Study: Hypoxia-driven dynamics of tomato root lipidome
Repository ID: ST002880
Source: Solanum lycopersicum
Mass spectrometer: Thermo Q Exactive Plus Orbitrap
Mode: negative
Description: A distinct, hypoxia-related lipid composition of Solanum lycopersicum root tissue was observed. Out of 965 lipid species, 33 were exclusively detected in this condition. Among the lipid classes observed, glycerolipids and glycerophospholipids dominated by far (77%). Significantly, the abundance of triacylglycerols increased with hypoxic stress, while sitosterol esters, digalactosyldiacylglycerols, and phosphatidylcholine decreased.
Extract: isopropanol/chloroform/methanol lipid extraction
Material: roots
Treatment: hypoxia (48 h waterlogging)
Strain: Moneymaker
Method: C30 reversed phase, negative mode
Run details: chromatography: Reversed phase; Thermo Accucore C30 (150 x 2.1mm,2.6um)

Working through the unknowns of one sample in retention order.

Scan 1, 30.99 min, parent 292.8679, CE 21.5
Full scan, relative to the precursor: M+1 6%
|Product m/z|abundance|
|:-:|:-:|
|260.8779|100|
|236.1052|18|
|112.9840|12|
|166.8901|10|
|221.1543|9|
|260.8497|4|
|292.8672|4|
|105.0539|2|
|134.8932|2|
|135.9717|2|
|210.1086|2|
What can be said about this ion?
Likely inorganic or metal-containing ion.

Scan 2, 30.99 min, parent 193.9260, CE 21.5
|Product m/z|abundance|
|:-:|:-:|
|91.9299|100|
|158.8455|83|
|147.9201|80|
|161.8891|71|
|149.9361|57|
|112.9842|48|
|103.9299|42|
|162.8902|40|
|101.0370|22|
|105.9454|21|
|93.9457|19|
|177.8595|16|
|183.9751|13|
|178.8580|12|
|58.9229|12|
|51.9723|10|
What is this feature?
Likely inorganic or metal-containing ion. The spectrum may be mixed.

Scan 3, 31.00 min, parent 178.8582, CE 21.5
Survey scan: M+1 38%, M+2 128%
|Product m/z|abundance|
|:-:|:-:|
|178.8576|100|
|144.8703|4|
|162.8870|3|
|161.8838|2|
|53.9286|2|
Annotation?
Likely inorganic or metal-containing ion.
